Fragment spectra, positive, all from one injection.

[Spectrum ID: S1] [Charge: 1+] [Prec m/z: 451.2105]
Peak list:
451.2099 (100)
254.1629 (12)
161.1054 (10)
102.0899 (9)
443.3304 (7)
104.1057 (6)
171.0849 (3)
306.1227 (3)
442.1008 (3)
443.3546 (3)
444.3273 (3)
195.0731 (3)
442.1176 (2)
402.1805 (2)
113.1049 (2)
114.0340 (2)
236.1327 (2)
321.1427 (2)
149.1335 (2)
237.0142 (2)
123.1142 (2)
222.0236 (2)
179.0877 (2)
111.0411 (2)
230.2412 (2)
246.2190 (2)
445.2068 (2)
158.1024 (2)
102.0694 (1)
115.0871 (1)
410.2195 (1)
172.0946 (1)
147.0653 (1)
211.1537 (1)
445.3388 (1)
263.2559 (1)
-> Fragments with one fitting formula: 161.1054 C10H13N2+, 104.1057 C5H14NO+. No confident formula. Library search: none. RT = 2.0 min CE 34.

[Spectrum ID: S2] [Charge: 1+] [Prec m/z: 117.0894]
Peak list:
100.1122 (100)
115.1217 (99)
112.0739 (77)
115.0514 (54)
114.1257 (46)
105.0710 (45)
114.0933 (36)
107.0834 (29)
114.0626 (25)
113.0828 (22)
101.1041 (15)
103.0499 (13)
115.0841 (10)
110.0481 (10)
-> No confident formula. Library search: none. RT = 2.0 min CE 6.9.

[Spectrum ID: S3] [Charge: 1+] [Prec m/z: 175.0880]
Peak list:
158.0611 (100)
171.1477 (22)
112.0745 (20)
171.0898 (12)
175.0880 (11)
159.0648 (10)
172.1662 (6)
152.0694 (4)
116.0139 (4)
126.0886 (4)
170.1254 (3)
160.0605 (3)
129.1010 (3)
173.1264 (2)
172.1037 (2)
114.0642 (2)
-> Precursor loses NH3 to 158.0611. No confident formula. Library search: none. RT = 2.0 min CE 12.

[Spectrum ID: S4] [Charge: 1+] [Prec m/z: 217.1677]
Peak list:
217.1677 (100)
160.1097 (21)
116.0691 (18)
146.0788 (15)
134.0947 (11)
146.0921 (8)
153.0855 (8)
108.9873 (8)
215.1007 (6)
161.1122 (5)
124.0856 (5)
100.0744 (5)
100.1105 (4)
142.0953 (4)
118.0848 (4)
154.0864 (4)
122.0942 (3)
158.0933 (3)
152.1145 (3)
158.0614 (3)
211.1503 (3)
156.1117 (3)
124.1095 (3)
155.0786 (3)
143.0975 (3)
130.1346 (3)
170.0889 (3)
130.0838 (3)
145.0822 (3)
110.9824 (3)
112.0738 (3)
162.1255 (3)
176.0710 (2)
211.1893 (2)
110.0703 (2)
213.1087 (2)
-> Precursor loses C3H9N to 158.0933. Fragments with one fitting formula: 162.1255 C11H16N+, 134.0947 C9H12N+, 100.1105 C6H14N+. No confident formula. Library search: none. RT = 2.0 min CE 15.

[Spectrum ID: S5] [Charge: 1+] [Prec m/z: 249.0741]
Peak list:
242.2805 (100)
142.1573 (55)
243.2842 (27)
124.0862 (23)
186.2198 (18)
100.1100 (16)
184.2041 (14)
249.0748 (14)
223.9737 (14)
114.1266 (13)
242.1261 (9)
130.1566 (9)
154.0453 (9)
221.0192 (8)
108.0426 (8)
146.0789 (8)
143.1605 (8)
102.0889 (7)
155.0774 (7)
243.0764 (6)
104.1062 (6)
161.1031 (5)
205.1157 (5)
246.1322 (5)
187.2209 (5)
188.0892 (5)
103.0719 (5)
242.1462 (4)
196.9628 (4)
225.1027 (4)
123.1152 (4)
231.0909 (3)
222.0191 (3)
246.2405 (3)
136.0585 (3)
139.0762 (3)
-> Fragments with one fitting formula: 104.1062 C5H14NO+. No confident formula. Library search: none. RT = 2.0 min CE 17.

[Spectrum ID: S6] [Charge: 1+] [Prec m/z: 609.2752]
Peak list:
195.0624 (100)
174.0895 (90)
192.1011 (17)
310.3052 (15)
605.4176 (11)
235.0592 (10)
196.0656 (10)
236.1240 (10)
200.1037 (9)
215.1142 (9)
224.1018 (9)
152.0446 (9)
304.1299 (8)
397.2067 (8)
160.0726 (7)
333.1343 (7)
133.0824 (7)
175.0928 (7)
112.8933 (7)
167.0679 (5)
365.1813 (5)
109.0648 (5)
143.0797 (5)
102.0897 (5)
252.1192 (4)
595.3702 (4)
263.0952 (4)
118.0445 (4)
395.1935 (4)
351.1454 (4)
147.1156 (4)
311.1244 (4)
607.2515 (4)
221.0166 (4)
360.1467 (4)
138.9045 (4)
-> Composition C33H41N2O9+; not identified further. RT = 2.1 min CE 46.

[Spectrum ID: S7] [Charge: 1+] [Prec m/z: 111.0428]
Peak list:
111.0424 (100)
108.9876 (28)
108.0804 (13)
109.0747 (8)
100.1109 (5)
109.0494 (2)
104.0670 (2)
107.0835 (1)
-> Tentative composition C6H7O2+. May be an in-source fragment. RT = 2.1 min CE 6.

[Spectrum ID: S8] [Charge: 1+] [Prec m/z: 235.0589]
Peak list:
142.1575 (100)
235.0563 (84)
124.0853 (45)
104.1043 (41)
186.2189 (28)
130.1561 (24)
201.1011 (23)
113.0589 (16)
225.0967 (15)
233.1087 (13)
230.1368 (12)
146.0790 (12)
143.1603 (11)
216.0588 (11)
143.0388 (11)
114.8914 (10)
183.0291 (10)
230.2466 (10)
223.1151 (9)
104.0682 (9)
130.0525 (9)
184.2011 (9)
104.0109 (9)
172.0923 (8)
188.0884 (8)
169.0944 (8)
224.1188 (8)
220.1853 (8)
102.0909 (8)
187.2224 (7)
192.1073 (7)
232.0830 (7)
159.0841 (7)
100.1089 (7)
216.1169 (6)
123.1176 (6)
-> Fragments with one fitting formula: 146.0790 C6H12NO3+, 124.0853 C6H10N3+, 113.0589 C6H9O2+, 102.0909 C5H12NO+. No confident formula. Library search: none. RT = 2.1 min CE 16.

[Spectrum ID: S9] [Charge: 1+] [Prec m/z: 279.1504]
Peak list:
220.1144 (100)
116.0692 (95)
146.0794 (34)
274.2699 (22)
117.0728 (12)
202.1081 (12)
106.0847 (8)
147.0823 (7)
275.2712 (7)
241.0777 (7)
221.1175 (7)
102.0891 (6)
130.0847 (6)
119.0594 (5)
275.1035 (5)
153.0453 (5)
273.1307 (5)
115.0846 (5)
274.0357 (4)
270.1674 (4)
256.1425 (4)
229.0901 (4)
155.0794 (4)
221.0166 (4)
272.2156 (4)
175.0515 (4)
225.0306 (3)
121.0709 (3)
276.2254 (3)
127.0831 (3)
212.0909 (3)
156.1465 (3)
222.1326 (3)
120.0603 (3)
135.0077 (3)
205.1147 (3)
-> Fragments with one fitting formula: 119.0594 C7H7N2+, 106.0847 C4H12NO2+. No confident formula. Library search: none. RT = 2.1 min CE 20.

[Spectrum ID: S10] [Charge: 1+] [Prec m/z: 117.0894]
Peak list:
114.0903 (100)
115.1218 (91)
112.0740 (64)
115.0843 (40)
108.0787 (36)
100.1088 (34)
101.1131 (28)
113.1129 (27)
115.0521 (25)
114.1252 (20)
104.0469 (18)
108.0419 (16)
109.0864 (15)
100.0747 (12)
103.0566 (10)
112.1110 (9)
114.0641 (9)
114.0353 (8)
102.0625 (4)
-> No confident formula. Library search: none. RT = 2.1 min CE 6.9.

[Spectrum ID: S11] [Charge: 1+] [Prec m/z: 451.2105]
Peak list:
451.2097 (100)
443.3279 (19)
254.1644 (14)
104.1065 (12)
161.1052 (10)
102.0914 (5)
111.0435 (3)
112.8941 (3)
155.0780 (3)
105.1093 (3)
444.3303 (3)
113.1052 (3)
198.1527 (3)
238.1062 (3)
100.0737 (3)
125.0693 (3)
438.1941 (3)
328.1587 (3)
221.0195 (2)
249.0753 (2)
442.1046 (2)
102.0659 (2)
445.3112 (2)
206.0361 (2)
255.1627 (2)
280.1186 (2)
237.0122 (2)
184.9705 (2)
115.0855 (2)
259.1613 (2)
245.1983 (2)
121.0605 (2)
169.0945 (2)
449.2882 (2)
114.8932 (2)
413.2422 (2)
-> Fragments with one fitting formula: 161.1052 C10H13N2+, 115.0855 C5H11N2O+, 111.0435 C6H7O2+, 104.1065 C5H14NO+, 102.0914 C5H12NO+. No confident formula. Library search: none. RT = 2.1 min CE 34.

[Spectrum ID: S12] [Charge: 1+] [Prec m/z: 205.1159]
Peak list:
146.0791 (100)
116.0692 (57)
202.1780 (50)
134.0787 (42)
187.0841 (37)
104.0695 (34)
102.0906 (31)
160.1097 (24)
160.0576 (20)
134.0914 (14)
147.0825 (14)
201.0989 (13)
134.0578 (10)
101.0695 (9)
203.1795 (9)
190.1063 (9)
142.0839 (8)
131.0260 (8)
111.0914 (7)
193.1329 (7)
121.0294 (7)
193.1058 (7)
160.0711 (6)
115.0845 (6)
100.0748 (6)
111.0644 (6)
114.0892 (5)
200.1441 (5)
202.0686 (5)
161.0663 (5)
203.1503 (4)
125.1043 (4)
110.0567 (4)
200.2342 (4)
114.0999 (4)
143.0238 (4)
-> Precursor loses C2H7N to 160.0576. Fragments with one fitting formula: 146.0791 C6H12NO3+, 116.0692 C5H10NO2+, 104.0695 C4H10NO2+, 101.0695 C4H9N2O+. No confident formula. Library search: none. RT = 2.2 min CE 14.

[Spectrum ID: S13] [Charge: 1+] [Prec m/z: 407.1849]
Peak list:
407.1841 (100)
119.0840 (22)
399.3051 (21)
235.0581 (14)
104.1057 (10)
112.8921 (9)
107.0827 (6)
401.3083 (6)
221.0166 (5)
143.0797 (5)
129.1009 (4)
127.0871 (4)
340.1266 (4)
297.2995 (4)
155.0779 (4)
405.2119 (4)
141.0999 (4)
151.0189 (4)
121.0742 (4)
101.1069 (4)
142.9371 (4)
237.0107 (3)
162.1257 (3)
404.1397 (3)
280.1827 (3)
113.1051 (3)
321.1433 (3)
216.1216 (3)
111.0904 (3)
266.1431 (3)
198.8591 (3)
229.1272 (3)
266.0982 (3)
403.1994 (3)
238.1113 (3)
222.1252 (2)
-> Fragments with one fitting formula: 162.1257 C11H16N+, 143.0797 C6H11N2O2+, 121.0742 C7H9N2+, 119.0840 C9H11+, 111.0904 C6H11N2+, 104.1057 C5H14NO+, 101.1069 C5H13N2+. No confident formula. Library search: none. RT = 2.2 min CE 30.

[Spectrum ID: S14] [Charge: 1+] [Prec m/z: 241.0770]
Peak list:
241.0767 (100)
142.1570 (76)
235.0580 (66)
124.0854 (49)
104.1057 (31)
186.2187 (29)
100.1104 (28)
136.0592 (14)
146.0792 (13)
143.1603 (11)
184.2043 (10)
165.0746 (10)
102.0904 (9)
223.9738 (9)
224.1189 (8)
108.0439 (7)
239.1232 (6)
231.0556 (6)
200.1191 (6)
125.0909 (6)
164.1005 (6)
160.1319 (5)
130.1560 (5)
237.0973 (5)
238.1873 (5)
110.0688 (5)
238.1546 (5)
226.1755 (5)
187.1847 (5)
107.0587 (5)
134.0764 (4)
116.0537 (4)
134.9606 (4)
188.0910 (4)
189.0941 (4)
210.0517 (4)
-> Fragments with one fitting formula: 146.0792 C6H12NO3+. No confident formula. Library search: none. RT = 2.2 min CE 17.

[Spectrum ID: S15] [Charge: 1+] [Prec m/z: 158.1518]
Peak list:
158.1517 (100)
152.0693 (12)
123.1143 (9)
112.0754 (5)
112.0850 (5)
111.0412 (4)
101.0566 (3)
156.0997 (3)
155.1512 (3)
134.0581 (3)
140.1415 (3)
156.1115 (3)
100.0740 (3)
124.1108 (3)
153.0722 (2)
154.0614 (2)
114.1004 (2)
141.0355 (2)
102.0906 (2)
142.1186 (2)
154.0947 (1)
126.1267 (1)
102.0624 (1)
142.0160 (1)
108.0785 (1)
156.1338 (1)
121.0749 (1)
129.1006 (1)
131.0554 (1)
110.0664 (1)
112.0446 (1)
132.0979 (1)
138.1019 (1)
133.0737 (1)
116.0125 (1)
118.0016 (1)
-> Tentative composition C9H20NO+. This scan alone may not settle the call. RT = 2.2 min CE 10.

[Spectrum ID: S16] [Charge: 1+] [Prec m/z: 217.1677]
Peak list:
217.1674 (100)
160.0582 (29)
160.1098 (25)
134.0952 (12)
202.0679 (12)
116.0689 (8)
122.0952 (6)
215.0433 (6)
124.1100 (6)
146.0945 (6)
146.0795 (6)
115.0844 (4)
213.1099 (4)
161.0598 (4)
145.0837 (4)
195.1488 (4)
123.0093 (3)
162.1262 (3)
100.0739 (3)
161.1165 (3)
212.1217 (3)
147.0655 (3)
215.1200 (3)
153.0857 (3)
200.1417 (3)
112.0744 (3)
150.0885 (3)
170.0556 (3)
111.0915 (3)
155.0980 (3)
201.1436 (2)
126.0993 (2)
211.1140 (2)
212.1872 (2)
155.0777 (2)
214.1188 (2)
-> Tentative composition C14H21N2+. The call may need more than this one scan. RT = 2.2 min CE 15.

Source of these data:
Sample origin: Homo sapiens
Mass spectrometer: Agilent 6550 QTOF
Sample metadata: material: follicular fluid; method: HILIC positive mode; sample source: Follicular fluid; fertility status: Control
Dataset: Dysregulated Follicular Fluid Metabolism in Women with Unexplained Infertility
